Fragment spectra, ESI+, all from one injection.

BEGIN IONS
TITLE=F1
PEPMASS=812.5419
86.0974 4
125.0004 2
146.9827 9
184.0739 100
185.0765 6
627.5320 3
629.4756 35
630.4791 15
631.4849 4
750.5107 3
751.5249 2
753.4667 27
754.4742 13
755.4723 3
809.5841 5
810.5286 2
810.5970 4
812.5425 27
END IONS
Tentative composition C42H80NNaO10P+. Likely class: Glycerophospholipids. Observed at 8.4 min.
Annotated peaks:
  86.0974 = C5H12N+
  146.9827 = C2H5NaO4P+
  753.4667 = C39H71NaO10P+ loss of C3H9N
  812.5425 = C42H80NNaO10P+ (precursor)

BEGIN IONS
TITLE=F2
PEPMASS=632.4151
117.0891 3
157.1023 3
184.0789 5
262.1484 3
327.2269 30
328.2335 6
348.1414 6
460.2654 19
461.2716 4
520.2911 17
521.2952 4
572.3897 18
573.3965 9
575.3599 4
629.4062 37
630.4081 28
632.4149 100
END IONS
Tentative composition C34H59NNaO8+. A better scan would help confirm this. Observed at 8.4 min.

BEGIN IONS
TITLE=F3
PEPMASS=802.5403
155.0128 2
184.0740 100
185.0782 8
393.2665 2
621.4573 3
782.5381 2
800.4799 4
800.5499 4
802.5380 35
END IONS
Tentative composition C44H78NNaO8P+. Likely class: Glycerophospholipids. Observed at 8.5 min.

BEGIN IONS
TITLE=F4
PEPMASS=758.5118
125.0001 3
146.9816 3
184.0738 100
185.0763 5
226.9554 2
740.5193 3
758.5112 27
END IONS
Probably PC 36:7, C44H74NO8P, as [M+H-H2O]+. A better scan would help confirm this. Observed at 8.6 min.
Annotated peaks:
  184.0738 = C5H15NO4P+
  758.5112 = C44H73NO7P+ (precursor)

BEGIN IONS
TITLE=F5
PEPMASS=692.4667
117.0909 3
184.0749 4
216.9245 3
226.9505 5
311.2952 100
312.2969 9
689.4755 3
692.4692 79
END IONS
Tentative composition C39H67NO7P+. Likely class: Glycerophospholipids. A better scan would help confirm this. Observed at 8.7 min.
Annotated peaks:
  184.0749 = C5H15NO4P+
  311.2952 = C20H39O2+
  692.4692 = C39H67NO7P+ (precursor)

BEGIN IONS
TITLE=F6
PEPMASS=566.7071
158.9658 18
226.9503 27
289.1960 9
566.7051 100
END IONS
Reads as inorganic or metal-containing ion. A better scan would help confirm this. Observed at 8.9 min.

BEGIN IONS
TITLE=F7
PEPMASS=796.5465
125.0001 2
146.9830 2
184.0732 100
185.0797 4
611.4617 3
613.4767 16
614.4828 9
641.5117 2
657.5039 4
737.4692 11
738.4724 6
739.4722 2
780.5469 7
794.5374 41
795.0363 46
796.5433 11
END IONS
Tentative composition C42H80NNaO9P+. Likely class: Glycerophospholipids. Another ion of the same compound would help confirm this. Observed at 9.0 min.
Annotated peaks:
  185.0797 = C7H14NaO4+
  738.4724 = C38H70NNaO9P+ loss of C4H10
  796.5433 = C42H80NNaO9P+ (precursor)

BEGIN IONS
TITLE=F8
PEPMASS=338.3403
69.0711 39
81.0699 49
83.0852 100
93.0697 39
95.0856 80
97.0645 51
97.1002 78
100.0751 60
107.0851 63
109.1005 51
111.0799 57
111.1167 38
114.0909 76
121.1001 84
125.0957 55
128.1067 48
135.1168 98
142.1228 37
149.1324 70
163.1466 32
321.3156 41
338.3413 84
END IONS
C22H44NO+; most likely C22H43NO as [M+H]+. No structure assigned. Likely class: Fatty Acyls. Observed at 9.2 min.
Annotated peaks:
  69.0711 = C5H9+
  81.0699 = C6H9+
  83.0852 = C6H11+
  93.0697 = C7H9+
  95.0856 = C7H11+
  97.0645 = C6H9O+
  100.0751 = C5H10NO+
  107.0851 = C8H11+
  111.1167 = C8H15+
  114.0909 = C6H12NO+
  125.0957 = C8H13O+
  128.1067 = C7H14NO+
  135.1168 = C10H15+
  142.1228 = C8H16NO+
  149.1324 = C11H17+
  321.3156 = C22H41O+ loss of NH3
  338.3413 = C22H44NO+ (precursor)

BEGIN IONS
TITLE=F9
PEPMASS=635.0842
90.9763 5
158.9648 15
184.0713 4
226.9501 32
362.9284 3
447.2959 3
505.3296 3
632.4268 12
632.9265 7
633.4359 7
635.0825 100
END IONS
Reads as inorganic or metal-containing ion. Observed at 9.3 min.

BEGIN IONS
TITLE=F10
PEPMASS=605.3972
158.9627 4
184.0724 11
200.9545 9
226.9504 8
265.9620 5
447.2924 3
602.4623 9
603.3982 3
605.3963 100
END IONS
Tentative composition C30H58N2O8P+. A better scan would help confirm this. Observed at 9.3 min.

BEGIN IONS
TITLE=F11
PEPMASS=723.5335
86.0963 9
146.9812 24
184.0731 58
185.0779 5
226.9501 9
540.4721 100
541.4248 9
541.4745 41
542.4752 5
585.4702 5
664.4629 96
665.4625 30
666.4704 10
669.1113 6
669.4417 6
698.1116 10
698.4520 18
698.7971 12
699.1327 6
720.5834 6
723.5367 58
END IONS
Precursor loses C3H9N to 664.4629. Small ions: 86.0963 C5H12N+. Observed at 9.3 min.

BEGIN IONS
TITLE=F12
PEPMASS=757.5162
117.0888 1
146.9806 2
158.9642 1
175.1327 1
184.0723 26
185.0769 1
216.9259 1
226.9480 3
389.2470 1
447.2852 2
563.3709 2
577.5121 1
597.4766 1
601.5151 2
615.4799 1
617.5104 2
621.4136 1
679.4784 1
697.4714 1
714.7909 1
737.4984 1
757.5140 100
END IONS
Tentative composition C40H74N2O9P+. A better scan would help confirm this. Observed at 9.4 min.

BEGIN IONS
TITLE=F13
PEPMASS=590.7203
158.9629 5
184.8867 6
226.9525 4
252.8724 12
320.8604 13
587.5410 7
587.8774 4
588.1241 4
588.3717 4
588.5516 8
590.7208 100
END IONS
Reads as inorganic or metal-containing ion. Observed at 9.4 min.

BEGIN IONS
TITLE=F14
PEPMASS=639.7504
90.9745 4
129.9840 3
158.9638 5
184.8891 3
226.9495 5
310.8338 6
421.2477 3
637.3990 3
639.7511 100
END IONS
Reads as inorganic or metal-containing ion. Observed at 9.5 min.

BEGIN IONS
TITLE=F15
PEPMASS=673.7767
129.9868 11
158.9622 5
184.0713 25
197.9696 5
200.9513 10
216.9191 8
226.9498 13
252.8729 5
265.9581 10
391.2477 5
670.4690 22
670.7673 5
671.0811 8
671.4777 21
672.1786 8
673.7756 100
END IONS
Reads as inorganic or metal-containing ion. A better scan would help confirm this. Observed at 9.6 min.

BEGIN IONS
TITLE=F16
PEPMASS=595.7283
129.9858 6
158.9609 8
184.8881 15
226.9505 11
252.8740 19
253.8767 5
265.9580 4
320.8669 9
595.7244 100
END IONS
Reads as inorganic or metal-containing ion. Observed at 9.6 min.

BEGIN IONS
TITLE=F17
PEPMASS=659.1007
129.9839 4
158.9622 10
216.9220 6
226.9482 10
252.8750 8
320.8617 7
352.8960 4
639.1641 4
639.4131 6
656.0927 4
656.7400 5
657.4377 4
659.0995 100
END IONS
Reads as inorganic or metal-containing ion. Observed at 9.6 min.

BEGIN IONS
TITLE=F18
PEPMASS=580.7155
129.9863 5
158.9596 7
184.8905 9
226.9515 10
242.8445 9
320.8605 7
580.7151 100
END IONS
Reads as inorganic or metal-containing ion. Observed at 9.7 min.

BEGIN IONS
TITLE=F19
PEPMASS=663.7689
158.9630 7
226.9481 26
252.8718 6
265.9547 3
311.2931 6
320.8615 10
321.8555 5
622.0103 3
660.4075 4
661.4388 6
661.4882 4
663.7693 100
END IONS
Reads as inorganic or metal-containing ion. Observed at 9.9 min.

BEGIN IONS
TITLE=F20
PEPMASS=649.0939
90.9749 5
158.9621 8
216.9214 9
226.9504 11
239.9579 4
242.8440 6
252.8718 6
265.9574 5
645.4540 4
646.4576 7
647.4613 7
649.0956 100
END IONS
Reads as inorganic or metal-containing ion. Observed at 10.0 min.

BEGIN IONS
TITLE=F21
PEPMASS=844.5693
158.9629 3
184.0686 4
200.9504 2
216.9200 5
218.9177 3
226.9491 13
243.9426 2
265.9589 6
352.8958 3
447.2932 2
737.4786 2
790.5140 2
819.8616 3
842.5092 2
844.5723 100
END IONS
Tentative composition C45H83NO11P+. A better scan would help confirm this. Observed at 10.0 min.

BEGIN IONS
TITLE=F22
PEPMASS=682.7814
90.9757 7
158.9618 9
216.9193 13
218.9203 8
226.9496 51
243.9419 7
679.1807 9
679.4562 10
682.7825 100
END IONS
Reads as inorganic or metal-containing ion. Observed at 10.1 min.

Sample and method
Organism: Mus musculus
Mass spectrometer: impact
Preparation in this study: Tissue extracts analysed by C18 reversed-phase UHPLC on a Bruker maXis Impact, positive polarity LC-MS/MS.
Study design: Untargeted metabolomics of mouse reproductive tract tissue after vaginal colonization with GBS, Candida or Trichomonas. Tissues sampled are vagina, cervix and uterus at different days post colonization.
Sample: material: uterus; method: C18 RP-UHPLC positive maXis Impact; treatment: Candida colonization
